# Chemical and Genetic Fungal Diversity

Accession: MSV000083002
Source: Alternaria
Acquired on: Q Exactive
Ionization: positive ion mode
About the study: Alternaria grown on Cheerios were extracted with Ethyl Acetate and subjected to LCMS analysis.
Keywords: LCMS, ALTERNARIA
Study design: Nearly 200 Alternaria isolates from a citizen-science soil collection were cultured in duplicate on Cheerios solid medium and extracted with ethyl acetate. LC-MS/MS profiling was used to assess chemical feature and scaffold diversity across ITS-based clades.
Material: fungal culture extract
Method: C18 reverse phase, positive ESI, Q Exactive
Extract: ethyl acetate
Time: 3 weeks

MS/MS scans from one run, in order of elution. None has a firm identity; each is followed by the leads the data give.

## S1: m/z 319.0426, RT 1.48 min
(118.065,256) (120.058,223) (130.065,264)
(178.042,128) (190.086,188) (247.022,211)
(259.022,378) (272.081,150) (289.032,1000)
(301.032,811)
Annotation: Reads as metal adduct ion.

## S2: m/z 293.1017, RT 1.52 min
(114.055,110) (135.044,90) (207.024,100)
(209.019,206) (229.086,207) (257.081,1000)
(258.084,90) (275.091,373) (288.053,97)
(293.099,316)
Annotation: [M+H]+ of C15H16O6; best candidate, uncertain: Altenuene, COc1cc(O)c2c(c1)C1=CC(O)C(O)CC1(C)OC2=O.
Assigned peaks: 135.044 C8H7O2+; 229.086 C14H13O3+; 257.081 C15H13O4+; 275.091 C15H15O5+; 293.099 C15H17O6+ precursor
Structure candidates for C15H16O6 [M+H]+, most likely first: Altenuene, COc1cc(O)c2c(c1)C1=CC(O)C(O)CC1(C)OC2=O: 60%; not listed: 40%

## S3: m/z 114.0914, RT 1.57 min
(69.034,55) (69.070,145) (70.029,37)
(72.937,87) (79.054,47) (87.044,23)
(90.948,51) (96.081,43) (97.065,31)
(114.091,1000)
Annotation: C6H12NO+; most likely C6H11NO as [M+H]+. No structure assigned.
Assigned peaks: 69.034 C4H5O+; 69.070 C5H9+; 70.029 C3H4NO+; 79.054 C6H7+; 96.081 C6H10N+; 97.065 C6H9O+; 114.091 C6H12NO+ precursor
Structure candidates for C6H11NO [M+H]+, most likely first: Caprolactam, OC1=NCCCCC1: 25%; 3-iminohexan-2-one, CCCC(=N)C(C)=O: 5%; not listed: 70%

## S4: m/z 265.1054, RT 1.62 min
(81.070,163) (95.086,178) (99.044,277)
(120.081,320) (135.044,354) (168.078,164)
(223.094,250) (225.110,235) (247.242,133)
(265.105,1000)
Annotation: Losses from the precursor: C2H2O to 223.094. Fragments with one fitting formula: 120.081 C8H10N+, 99.044 C5H7O2+, 95.086 C7H11+, 81.070 C6H9+.

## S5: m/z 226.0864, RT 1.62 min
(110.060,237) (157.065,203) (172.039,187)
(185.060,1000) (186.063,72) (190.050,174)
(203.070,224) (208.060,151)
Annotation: Best ion formula, uncertain: C14H12NO2+. This scan alone may not settle the call.
Assigned peaks: 110.060 C6H8NO+; 157.065 C11H9O+; 172.039 C10H6NO2+; 185.060 C12H9O2+

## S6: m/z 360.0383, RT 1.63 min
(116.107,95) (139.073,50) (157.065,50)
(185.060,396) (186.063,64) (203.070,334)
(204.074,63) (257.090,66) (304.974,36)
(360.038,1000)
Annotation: Fragments with one fitting formula: 116.107 C6H14NO+.

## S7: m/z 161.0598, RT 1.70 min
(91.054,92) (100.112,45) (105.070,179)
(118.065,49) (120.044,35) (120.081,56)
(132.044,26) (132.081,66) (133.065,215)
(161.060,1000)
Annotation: Losses from the precursor: CO to 133.065. Fragments with one fitting formula: 105.070 C8H9+, 91.054 C7H7+.

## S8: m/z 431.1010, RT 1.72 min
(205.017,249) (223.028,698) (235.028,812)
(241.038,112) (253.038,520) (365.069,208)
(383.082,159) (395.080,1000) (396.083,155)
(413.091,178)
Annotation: Losses from the precursor: H2O to 413.091, 2 H2O to 395.080.

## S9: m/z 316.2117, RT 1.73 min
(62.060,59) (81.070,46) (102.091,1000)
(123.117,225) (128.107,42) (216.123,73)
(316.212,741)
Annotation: C16H30NO5+; most likely C16H29NO5 as [M+H]+. No structure assigned.
Assigned peaks: 62.060 C2H8NO+; 81.070 C6H9+; 102.091 C5H12NO+; 123.117 C9H15+; 128.107 C7H14NO+; 216.123 C10H18NO4+; 316.212 C16H30NO5+ precursor
Structure candidates for C16H29NO5 [M+H]+, most likely first: COC(=O)CCC(=O)OCCN1C(C)(C)CC(O)CC1(C)C: 11%; CC1(C)CC(OC(=O)CCCC(=O)O)CC(C)(C)N1CCO (in silico): 3%; COC(=O)CCC(=O)OC1CC(C)(C)N(CCO)C(C)(C)C1 (in silico): 3%; not listed: 83%

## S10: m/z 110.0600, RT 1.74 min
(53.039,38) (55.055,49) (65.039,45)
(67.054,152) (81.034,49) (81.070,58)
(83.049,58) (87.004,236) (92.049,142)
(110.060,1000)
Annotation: C6H8NO+; most likely C6H7NO as [M+H]+. No structure assigned.
Assigned peaks: 53.039 C4H5+; 55.055 C4H7+; 65.039 C5H5+; 67.054 C5H7+; 81.034 C5H5O+; 83.049 C5H7O+; 92.049 C6H6N+; 110.060 C6H8NO+ precursor
Structure candidates for C6H7NO [M+H]+, most likely first: 2-aminophenol, Nc1ccccc1O: 5%; 2-methyl-4-oxopent-2-enenitrile, CC(=O)C=C(C)C#N: 4%; 3-oxocyclopentanecarbonitrile, N#CC1CCC(=O)C1: 3%; not listed: 88%

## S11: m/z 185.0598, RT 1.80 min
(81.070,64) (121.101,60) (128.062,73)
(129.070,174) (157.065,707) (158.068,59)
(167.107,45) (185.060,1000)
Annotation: C12H9O2+; most likely C12H8O2 as [M+H]+. No structure assigned.
Assigned peaks: 128.062 C10H8+•; 129.070 C10H9+; 157.065 C11H9O+; 185.060 C12H9O2+ precursor

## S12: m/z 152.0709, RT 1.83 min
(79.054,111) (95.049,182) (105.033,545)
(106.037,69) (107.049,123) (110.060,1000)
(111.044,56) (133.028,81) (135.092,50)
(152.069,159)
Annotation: C8H10NO2+; most likely C8H9NO2 as [M+H]+. No structure assigned.
Assigned peaks: 79.054 C6H7+; 95.049 C6H7O+; 105.033 C7H5O+; 107.049 C7H7O+; 110.060 C6H8NO+; 111.044 C6H7O2+; 152.069 C8H10NO2+ precursor
Structure candidates for C8H9NO2 [M+H]+, most likely first: Acetaminophen, CC(=O)Nc1ccc(O)cc1: 31%; 2-Acetamidophenol, CC(=O)Nc1ccccc1O: 14%; 3-Acetamidophenol, CC(=O)Nc1cccc(O)c1: 8%; not listed: 47%

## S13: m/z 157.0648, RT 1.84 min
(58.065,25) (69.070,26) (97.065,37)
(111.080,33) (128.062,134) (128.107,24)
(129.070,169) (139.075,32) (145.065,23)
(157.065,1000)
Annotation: Best ion formula, uncertain: C11H9O+.
Assigned peaks: 128.062 C10H8+•; 129.070 C10H9+; 157.065 C11H9O+ precursor

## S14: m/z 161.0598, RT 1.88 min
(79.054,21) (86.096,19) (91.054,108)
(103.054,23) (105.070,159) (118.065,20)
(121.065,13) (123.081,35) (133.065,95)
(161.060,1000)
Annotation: Losses from the precursor: CO to 133.065. Fragments with one fitting formula: 121.065 C8H9O+, 105.070 C8H9+, 103.054 C8H7+, 91.054 C7H7+, 86.096 C5H12N+, 79.054 C6H7+.

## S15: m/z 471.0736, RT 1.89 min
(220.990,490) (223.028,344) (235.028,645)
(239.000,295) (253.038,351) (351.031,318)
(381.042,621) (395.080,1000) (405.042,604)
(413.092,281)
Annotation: Reads as metal adduct ion.
